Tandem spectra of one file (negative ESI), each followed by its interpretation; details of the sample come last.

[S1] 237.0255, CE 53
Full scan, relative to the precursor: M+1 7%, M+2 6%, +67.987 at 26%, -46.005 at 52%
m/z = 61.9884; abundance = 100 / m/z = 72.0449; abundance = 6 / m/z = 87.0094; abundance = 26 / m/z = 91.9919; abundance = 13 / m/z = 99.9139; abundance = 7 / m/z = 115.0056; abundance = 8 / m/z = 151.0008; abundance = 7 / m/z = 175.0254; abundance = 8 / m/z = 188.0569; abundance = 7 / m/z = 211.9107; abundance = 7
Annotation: Ion formula probably C7H9O9-. Another ion of the same compound would help confirm this. Much of the strong signal is not assigned to this ion. Retention time: 7.6 min.

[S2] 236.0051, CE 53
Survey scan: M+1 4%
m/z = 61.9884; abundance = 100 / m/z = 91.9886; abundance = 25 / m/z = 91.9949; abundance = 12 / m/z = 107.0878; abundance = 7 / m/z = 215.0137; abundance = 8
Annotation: Tentative formulas, best first: C6H6NO9- (score 0.38, explains 42%). Retention time: 7.6 min.

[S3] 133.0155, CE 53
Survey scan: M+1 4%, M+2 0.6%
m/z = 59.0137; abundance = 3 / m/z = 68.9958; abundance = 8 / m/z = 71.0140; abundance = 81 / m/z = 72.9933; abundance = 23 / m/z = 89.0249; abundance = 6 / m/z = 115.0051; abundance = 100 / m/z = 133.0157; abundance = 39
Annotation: Ion formula probably C5HN4O-. This scan alone may not settle the call. Retention time: 7.6 min.

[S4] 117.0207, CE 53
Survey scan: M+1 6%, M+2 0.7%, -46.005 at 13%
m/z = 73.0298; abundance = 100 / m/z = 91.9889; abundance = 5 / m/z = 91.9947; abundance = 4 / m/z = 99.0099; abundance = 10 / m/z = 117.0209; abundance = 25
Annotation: Losses from the precursor: H2O to 99.0099. Fragments with one fitting formula: 73.0298 C3H5O2-. Retention time: 7.6 min.

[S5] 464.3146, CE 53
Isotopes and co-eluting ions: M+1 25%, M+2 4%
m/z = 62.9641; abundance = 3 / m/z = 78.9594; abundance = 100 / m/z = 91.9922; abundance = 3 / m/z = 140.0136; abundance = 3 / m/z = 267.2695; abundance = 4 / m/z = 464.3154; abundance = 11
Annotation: C23H47NO6P-; most likely C23H48NO6P as [M-H]-. No structure assigned. Retention time: 7.6 min.
Peaks:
  78.9594: O3P-
  267.2695: C18H35O- (C5H12NO5P lost)
  464.3154: C23H47NO6P- precursor

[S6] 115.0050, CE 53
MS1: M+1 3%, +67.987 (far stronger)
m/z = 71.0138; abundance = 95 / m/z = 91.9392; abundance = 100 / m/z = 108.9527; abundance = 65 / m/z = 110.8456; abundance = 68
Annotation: Likely inorganic or metal-containing ion. Retention time: 7.6 min.

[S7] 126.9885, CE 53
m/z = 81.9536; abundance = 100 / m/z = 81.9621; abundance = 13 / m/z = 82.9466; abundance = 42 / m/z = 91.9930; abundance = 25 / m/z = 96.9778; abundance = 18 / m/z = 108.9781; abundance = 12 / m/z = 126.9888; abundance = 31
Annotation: Likely inorganic or metal-containing ion. The spectrum may be mixed. Retention time: 7.6 min.

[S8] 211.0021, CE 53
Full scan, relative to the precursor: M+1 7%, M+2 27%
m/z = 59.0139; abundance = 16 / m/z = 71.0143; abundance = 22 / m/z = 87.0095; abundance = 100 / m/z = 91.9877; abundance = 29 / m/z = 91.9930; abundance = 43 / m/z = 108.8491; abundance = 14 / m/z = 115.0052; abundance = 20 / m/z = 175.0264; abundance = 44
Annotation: Ion formula probably C6H8ClO6-. Retention time: 7.7 min.

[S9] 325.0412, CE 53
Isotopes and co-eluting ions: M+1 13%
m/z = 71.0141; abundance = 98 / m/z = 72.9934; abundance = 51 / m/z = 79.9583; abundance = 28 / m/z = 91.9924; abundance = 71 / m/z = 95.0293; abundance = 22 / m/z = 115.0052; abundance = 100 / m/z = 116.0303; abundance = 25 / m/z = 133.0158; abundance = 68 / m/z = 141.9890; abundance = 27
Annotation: Fragments with one fitting formula: 72.9934 C2HO3-, 71.0141 C3H3O2-. Retention time: 7.7 min.

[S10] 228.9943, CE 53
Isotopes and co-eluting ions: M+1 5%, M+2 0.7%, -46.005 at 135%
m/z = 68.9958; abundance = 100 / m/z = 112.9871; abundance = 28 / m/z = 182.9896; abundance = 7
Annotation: Ion formula probably C4H3F6O4-. Retention time: 7.7 min.
Peaks:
  68.9958: CF3- (C3H3F3O4 lost)
  182.9896: C3HF6O2- (CH2O2 lost)

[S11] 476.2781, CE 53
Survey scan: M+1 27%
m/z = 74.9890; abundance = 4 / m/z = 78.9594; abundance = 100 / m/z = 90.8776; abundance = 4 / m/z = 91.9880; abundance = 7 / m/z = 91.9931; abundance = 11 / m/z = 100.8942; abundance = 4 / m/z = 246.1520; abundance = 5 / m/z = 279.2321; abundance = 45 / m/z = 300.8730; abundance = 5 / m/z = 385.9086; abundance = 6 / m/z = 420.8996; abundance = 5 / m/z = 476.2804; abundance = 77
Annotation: Ion formula probably C23H43NO7P-. This scan alone may not settle the call. Retention time: 7.7 min.
Peaks:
  78.9594: O3P-
  476.2804: C23H43NO7P- precursor

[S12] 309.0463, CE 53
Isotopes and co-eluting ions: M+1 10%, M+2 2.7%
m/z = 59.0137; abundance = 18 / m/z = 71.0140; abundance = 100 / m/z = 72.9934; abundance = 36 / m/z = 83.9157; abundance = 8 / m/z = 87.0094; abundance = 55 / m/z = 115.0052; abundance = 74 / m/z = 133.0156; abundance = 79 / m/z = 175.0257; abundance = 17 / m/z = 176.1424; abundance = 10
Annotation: C10H13O11-; most likely C10H14O11 as [M-H]-. No structure assigned. This scan alone may not settle the call. Retention time: 7.7 min.
Peaks:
  59.0137: C2H3O2-
  71.0140: C3H3O2-
  72.9934: C2HO3-
  87.0094: C3H3O3-
  175.0257: C6H7O6- (C4H6O5 lost)

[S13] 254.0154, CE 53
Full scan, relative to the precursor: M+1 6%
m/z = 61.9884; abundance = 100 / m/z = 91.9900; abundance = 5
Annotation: Tentative formulas, best first: C7H12NO5S2- (score 0.14, explains 67%). Retention time: 7.8 min.

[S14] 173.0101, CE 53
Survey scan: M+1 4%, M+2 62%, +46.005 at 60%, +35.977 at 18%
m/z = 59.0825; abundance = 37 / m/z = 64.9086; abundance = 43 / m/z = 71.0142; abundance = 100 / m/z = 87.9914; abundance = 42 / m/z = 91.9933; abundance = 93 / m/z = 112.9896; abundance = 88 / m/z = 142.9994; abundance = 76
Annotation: Composition C6H5O6-; not identified further. Much of the strong signal is not assigned to this ion. Retention time: 7.8 min.

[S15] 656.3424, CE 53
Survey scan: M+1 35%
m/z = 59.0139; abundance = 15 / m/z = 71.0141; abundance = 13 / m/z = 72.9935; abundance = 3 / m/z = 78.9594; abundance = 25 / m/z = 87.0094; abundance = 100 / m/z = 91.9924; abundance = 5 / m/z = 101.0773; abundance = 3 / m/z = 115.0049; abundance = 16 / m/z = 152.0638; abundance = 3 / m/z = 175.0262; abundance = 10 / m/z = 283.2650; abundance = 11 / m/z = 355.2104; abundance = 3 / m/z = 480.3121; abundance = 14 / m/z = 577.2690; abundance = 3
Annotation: Losses from the precursor: C6H8O6 to 480.3121. Fragments with one fitting formula: 71.0141 C3H3O2-, 59.0139 C2H3O2-. Retention time: 7.8 min.

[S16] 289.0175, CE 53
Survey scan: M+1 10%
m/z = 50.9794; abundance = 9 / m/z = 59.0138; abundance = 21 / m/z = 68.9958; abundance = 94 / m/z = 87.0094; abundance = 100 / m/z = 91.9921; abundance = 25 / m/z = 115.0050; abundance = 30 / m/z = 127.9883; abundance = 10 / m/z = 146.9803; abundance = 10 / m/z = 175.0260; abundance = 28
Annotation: [M+CF3COO]- of C6H8O6; probably Ascorbic acid, O=C1OC(C(O)CO)C(O)=C1O or a near isomer. Another ion of the same compound would help confirm this. Retention time: 7.8 min.
Peaks:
  59.0138: C2H3O2-
  68.9958: CF3-
  87.0094: C3H3O3-
  115.0050: CH4FO5- (C7H4F2O3 lost)

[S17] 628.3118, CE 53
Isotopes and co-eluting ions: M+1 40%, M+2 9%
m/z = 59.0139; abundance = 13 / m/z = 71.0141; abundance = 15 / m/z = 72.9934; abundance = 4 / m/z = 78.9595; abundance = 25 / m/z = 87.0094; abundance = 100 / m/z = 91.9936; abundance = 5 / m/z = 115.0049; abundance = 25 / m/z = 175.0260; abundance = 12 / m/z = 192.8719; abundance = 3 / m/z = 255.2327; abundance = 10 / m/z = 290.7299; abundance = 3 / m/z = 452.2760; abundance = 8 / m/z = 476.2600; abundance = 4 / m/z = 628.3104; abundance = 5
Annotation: Fragments with one fitting formula: 71.0141 C3H3O2-, 59.0139 C2H3O2-. Retention time: 7.8 min.

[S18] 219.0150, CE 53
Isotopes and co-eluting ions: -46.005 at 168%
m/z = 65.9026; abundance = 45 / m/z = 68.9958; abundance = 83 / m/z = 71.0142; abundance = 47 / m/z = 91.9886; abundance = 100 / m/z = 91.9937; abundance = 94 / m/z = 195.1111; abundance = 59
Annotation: Composition C7H7O8-; not identified further. This scan alone may not settle the call. Much of the strong signal is not assigned to this ion. Retention time: 7.8 min.

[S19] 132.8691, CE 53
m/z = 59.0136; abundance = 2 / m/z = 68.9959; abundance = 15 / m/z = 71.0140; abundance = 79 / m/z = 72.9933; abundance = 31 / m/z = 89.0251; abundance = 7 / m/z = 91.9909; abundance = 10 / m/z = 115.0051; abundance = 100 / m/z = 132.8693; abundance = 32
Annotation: Unassigned. The spectrum may be mixed. Retention time: 7.9 min.

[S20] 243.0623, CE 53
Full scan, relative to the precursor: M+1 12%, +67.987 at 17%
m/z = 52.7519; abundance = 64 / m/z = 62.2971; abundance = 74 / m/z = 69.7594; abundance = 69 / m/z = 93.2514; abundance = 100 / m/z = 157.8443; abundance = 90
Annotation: Composition C9H11N2O6-; not identified further. This scan alone may not settle the call. Much of the strong signal is not assigned to this ion. Retention time: 7.9 min.

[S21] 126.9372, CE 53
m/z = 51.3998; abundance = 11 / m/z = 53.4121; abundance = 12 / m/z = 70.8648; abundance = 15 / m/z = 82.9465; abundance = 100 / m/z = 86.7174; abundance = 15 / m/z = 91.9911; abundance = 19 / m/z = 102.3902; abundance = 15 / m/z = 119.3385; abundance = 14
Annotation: Likely inorganic or metal-containing ion. This scan alone may not settle the call. Retention time: 7.9 min.

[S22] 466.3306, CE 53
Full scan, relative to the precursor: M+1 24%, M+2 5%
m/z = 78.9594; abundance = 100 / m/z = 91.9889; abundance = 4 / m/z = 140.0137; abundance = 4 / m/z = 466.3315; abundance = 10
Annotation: A weak lead: LPE O-18:0, C23H50NO6P, [M-H]-. Retention time: 7.9 min.
Peaks:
  78.9594: O3P-
  466.3315: C23H49NO6P- precursor

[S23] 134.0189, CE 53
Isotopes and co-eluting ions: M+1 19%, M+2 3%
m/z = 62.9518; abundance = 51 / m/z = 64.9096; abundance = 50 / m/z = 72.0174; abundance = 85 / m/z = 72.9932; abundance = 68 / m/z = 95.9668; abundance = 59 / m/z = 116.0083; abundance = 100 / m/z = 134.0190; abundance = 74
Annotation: Ion formula probably C5HN4O-. What was isolated is the M+1 isotope of that ion. Retention time: 7.9 min.

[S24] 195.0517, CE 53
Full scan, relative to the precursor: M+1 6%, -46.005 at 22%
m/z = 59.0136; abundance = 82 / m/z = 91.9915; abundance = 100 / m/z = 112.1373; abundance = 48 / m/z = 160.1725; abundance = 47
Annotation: Ion formula probably C6H11O7-. This scan alone may not settle the call. Retention time: 7.9 min.

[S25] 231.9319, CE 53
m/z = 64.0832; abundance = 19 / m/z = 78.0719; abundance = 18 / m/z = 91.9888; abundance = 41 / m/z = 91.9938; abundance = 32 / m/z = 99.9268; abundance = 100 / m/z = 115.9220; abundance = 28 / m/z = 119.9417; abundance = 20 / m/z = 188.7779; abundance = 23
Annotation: Likely inorganic or metal-containing ion. This scan alone may not settle the call. Retention time: 7.9 min.

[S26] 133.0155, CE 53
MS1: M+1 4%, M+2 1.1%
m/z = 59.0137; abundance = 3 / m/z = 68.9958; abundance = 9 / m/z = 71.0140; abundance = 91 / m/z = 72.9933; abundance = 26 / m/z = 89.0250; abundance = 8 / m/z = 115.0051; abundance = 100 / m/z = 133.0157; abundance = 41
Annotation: Ion formula probably C5HN4O-. This scan alone may not settle the call. Retention time: 8.0 min.

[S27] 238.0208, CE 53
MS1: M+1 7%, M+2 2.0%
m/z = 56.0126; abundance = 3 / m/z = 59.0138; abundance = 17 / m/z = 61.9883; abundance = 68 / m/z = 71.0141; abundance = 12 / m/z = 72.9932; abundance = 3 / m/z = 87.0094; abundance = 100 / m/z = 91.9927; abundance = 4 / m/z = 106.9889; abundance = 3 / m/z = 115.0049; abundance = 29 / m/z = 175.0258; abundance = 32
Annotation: Ion formula probably C6H8NO9-. Retention time: 8.0 min.
Peaks:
  59.0138: C2H3O2- (C4H5NO7 lost)
  71.0141: C3H3O2- (C3H5NO7 lost)
  87.0094: C3H3O3- (C3H5NO6 lost)

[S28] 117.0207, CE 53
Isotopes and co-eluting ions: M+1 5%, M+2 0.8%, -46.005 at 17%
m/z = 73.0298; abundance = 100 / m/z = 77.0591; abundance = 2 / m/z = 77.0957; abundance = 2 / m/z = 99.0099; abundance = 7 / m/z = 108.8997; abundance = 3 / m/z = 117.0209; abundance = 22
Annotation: Ion formula probably C5HN4-. Another ion of the same compound would help confirm this. Retention time: 8.0 min.

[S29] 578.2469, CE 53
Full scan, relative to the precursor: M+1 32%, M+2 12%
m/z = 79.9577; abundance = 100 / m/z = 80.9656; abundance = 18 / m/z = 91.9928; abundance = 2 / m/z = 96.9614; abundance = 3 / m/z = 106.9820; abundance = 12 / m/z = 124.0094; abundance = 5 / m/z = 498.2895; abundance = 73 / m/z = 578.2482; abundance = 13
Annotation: [M-H]- of C26H45NO9S2; probably Taurochenodeoxycholic acid 3-sulfate, CC(CCC(=O)NCCS(=O)(=O)O)C1CCC2C3C(O)CC4CC(OS(=O)(=O)O)CCC4(C)C3CCC12C or a near isomer. Class: Steroids and steroid derivatives. Retention time: 8.0 min.
Peaks:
  80.9656: HO3S-
  498.2895: C26H44NO6S- (SO3 lost)
  578.2482: C26H44NO9S2- precursor
Ranked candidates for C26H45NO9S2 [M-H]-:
  19% Taurochenodeoxycholic acid 3-sulfate, CC(CCC(=O)NCCS(=O)(=O)O)C1CCC2C3C(O)CC4CC(OS(=O)(=O)O)CCC4(C)C3CCC12C
  18% Taurochenodeoxycholic acid 7-sulfate, CC(CCC(=O)NCCS(=O)(=O)O)C1CCC2C3C(OS(=O)(=O)O)CC4CC(O)CCC4(C)C3CCC12C
  11% taurodeoxycholic acid 3-sulfate, CC(CCC(=O)NCCS(=O)(=O)O)C1CCC2C3CCC4CC(OS(=O)(=O)O)CCC4(C)C3CC(O)C12C
  52% not listed

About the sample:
Source: Mus musculus
Mass spectrometer: Thermo Q Exactive Orbitrap
Time: 4 h after injection
Dose: 3 µg per mouse
Treatment: intracerebroventricular leptin
Material: duodenum intestinal content
Sample metadata: sample source: Intestinal content; treatment group: Leptin
Dataset: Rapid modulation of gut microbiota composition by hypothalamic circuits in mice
